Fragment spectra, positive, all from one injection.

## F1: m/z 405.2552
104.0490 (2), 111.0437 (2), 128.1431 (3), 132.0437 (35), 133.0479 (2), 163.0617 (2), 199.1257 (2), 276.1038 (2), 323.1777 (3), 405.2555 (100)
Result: Best ion formula, uncertain: C23H37N2O2S+. Confidence 0.59. It comes off at 8.7 min.

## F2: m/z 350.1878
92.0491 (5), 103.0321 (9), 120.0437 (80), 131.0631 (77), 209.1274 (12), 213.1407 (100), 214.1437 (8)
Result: Formula candidates: C18H28N3O2S+ (score 0.36, explains 91%). It comes off at 8.7 min.

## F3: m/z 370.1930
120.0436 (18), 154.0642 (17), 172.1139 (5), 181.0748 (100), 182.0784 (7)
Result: Formula candidates: C17H28N3O6+ (score 0.09, explains 88%). It comes off at 8.7 min.

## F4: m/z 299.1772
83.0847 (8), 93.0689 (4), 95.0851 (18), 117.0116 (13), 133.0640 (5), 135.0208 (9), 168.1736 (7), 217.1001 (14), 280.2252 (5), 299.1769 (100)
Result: By mass alone: 168.1736 C11H22N+, 95.0851 C7H11+, 83.0847 C6H11+. Formula candidates: C15H27N2O2S+ (score 0.73, explains 91%). If right, neutral C15H26N2O2S, [M+H]+. It comes off at 8.7 min.

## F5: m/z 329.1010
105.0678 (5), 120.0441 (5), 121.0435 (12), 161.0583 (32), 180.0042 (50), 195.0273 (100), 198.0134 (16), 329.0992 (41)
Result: Likely Betagarin, COc1ccccc1C1CC(=O)c2c(cc3c(c2OC)OCO3)O1 (C18H16O6, [M+H]+). Class: Flavonoids. Confidence 0.73. It comes off at 8.7 min.
Ranked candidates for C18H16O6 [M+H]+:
  Betagarin, COc1ccccc1C1CC(=O)c2c(cc3c(c2OC)OCO3)O1 (0.73)
  something else (0.27)

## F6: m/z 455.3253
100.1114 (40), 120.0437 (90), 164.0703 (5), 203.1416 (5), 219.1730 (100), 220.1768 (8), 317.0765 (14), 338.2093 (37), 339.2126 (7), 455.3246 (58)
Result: Best ion formula, uncertain: C28H43N2O3+. Confidence 0.51. It comes off at 8.7 min.

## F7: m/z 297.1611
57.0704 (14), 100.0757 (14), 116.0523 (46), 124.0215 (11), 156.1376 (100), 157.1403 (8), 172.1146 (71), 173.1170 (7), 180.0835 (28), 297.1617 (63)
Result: By mass alone: 57.0704 C4H9+. Formula candidates: C15H25N2O2S+ (score 0.26, explains 79%). It comes off at 8.8 min.

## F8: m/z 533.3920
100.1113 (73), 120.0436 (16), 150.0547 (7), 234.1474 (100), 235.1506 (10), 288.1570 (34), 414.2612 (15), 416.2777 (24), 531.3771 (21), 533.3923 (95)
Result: Ion C31H53N2O5+, likely [M+H]+ of C31H52N2O5; structure open. A better scan would help confirm this. Confidence 0.87. It comes off at 8.8 min.

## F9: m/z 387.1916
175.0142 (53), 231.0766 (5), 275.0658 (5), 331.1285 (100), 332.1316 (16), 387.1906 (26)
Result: Mass differences fit C4H8 to 331.1285. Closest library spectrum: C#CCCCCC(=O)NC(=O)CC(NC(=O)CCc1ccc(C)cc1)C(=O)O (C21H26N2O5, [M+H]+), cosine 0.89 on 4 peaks; too weak to name it. It comes off at 8.8 min.

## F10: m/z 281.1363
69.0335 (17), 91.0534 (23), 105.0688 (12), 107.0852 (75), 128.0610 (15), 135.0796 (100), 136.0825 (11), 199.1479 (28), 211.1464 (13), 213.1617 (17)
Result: Mass differences fit C6H10O4 to 135.0796. Ion C15H21O5+, likely [M+H]+ of C15H20O5; structure open. Confidence 0.84. It comes off at 8.8 min.
Ranked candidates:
  C=CC1=CC=C(C2OCC3OC(O)CC(O)C3O2)CC1 as [M+H]+ (0.08)
  Cc1ccc(C2OC(CO)C(O)C(C(O)CO)O2)cc1C as [M+H-H2O]+ (0.05)
  something else (0.87)

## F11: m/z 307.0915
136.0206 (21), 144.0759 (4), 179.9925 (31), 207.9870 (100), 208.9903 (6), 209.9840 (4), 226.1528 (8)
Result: Formula candidates: C15H19N2OS2+ (score 0.22, explains 69%). It comes off at 8.9 min.

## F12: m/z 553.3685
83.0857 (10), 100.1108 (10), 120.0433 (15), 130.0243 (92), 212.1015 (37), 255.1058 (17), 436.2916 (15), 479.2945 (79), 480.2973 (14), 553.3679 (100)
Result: By mass alone: 100.1108 C6H14N+, 83.0857 C6H11+. It comes off at 8.9 min.

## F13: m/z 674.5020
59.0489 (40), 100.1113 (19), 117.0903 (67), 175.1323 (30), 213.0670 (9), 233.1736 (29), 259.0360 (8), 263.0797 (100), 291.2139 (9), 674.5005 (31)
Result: The ion is C33H72NO12+. Class: Organooxygen compounds. Confidence 0.94. It comes off at 8.9 min.

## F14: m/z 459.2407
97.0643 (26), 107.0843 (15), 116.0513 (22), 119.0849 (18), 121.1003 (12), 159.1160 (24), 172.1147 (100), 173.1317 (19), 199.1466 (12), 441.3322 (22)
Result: By mass alone: 173.1317 C13H17+, 159.1160 C12H15+, 121.1003 C9H13+, 119.0849 C9H11+. It comes off at 8.9 min.

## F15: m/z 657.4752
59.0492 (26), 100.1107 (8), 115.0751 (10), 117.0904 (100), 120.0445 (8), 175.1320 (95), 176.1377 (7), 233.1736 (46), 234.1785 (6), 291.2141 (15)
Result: Likely PPG (11), CC(O)COC(C)COC(C)COC(C)COC(C)COC(C)COC(C)COC(C)COC(C)COC(C)COC(C)CO (C33H68O12, [M+H]+). Class: Organooxygen compounds. Confidence 0.87. It comes off at 8.9 min.
Ranked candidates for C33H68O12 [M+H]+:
  PPG (11), CC(O)COC(C)COC(C)COC(C)COC(C)COC(C)COC(C)COC(C)COC(C)COC(C)COC(C)CO (0.87)
  something else (0.13)

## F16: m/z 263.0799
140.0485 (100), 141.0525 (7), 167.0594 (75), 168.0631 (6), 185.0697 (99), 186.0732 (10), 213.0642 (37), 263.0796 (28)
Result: [M+H]+ of C16H10N2O2; best candidate, uncertain: furan-2-yl(9H-pyrido[3,4-b]indol-1-yl)methanone, O=C(c1ccco1)c1nccc2c1[nH]c1ccccc12. Confidence 0.64. It comes off at 8.9 min.
Ranked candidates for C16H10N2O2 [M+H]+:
  furan-2-yl(9H-pyrido[3,4-b]indol-1-yl)methanone, O=C(c1ccco1)c1nccc2c1[nH]c1ccccc12 (0.64)
  furan-2-yl(pyrrolo[1,2-a]quinoxalin-4-yl)methanone, O=C(c1ccco1)c1nc2ccccc2n2cccc12 (0.03)
  something else (0.33)

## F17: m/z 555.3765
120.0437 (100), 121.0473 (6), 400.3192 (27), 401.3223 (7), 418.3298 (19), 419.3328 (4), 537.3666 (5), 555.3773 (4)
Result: Ion C33H51N2O5+, likely [M+H]+ of C33H50N2O5; structure open. Confidence 0.87. It comes off at 9.0 min.

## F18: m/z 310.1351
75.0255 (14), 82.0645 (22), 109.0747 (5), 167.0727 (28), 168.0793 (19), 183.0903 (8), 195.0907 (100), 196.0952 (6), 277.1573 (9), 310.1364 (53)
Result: Best ion formula, uncertain: C18H20N3S+. Confidence 0.78. It comes off at 9.0 min.

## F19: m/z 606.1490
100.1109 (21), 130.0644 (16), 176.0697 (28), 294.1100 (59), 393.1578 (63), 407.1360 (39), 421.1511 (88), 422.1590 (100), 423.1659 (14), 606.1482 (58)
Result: By mass alone: 130.0644 C9H8N+, 100.1109 C6H14N+. Often a marker: 130.0644 (indole methylene); isomers are possible. It comes off at 9.0 min.

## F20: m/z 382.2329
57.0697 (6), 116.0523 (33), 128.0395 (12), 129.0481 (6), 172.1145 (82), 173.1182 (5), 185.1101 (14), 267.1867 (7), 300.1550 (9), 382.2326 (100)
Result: By mass alone: 57.0697 C4H9+. Formula candidates: C20H36N3S2+ (score 0.12, explains 87%). It comes off at 9.0 min.

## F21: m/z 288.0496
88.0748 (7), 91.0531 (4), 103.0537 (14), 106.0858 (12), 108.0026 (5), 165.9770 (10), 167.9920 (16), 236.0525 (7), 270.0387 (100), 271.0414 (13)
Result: Mass differences fit H2O to 270.0387. [M+H]+ of C15H13NOS2; best candidate, uncertain: 2-(1,3-benzothiazol-2-ylsulfanyl)-1-phenylethanol, OC(CSc1nc2ccccc2s1)c1ccccc1. Class: Benzothiazoles. Confidence 0.61. It comes off at 9.0 min.
Ranked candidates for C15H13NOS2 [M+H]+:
  2-(1,3-benzothiazol-2-ylsulfanyl)-1-phenylethanol, OC(CSc1nc2ccccc2s1)c1ccccc1 (0.61)
  something else (0.39)

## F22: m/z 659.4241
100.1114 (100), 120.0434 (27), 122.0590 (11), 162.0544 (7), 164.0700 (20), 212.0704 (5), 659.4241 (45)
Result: By mass alone: 100.1114 C6H14N+. Formula candidates: C37H59N2O8+ (score 0.09, explains 89%). It comes off at 9.0 min.

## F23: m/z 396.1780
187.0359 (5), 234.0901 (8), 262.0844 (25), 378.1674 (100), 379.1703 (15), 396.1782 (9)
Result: Mass differences fit H2O to 378.1674. Formula candidates: C15H30N3O7S+ (score 0.16, explains 86%). It comes off at 9.0 min.

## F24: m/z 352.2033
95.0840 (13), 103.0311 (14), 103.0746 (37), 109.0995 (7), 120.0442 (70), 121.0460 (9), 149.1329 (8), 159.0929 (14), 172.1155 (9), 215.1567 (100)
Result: Best ion formula, uncertain: C18H30N3O2S+. Confidence 0.51. It comes off at 9.1 min.

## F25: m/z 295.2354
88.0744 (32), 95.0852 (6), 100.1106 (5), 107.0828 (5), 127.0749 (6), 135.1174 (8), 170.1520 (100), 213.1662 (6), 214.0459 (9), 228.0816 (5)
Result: By mass alone: 100.1106 C6H14N+, 95.0852 C7H11+, 88.0744 C4H10NO+. Formula candidates: C17H31N2O2+ (score 0.66, explains 59%). It comes off at 9.1 min.

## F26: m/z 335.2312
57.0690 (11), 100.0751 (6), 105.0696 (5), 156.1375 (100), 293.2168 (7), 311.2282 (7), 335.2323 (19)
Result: Ion C19H31N2O3+, likely [M+H]+ of C19H30N2O3; structure open. Confidence 0.71. It comes off at 9.1 min.

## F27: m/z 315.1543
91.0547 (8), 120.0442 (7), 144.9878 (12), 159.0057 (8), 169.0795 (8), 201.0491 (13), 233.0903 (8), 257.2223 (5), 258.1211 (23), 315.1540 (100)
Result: By mass alone: 91.0547 C7H7+. Often a marker: 91.0547 (benzyl or tropylium); isomers are possible. Formula candidates: C14H23N2O6+ (score 0.09, explains 73%). It comes off at 9.1 min.

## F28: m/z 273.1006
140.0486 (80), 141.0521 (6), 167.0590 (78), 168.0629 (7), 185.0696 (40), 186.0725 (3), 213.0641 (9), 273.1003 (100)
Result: [M+H]+ of C18H12N2O; best candidate, uncertain: phenyl(9H-pyrido[3,4-b]indol-1-yl)methanone, O=C(c1ccccc1)c1nccc2c1[nH]c1ccccc12. Confidence 0.68. It comes off at 9.2 min.
Ranked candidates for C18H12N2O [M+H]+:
  phenyl(9H-pyrido[3,4-b]indol-1-yl)methanone, O=C(c1ccccc1)c1nccc2c1[nH]c1ccccc12 (0.68)
  something else (0.32)

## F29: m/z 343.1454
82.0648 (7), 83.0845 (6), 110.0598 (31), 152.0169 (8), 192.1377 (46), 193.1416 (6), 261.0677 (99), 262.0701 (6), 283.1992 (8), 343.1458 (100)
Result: Best ion formula, uncertain: C19H23N2O2S+. Confidence 0.57. It comes off at 9.2 min.

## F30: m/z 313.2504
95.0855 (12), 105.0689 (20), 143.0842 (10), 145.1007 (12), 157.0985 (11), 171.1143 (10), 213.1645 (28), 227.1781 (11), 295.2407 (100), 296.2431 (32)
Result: Mass differences fit H2O to 295.2407. Best ion formula, uncertain: C22H33O+. Confidence 0.84. It comes off at 9.2 min.
Ranked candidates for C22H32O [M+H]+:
  C=CC12CCC(CC)=CC1=CCC1C2CCC2(C)C(O)CCC12 (0.15)
  something else (0.85)

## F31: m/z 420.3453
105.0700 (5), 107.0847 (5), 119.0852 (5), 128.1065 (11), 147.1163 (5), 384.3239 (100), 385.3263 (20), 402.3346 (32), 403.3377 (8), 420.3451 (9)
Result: Mass differences fit H2O to 402.3346, 2 H2O to 384.3239. Likely CC(CCC(=O)N(C)C)C1CCC2C3CCC4CC(O)CCC4(C)C3CC(O)C12C or a close isomer (C26H45NO3, [M+H]+). Class: Steroids and steroid derivatives. Confidence 0.77. It comes off at 9.3 min.

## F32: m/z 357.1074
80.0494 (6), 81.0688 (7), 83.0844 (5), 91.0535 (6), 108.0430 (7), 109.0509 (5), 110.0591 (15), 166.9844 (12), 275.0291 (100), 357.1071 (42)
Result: By mass alone: 91.0535 C7H7+, 83.0844 C6H11+, 80.0494 C5H6N+. It comes off at 9.3 min.

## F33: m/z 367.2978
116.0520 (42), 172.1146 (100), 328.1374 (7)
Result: The ion is C26H39O+. This ion alone may not settle the call. Much of the strong signal is not assigned to this ion. It comes off at 9.3 min.

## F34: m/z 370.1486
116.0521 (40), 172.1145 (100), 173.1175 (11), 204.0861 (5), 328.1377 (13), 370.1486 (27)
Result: Mass differences fit C2H2O to 328.1377. Ion C18H28NO3S2+, likely [M+H]+ of C18H27NO3S2; structure open. Confidence 0.81. It comes off at 9.3 min.

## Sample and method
MS platform: ESI-qQTOF Impact II
Run type: medium control
Medium: A1 medium
Title: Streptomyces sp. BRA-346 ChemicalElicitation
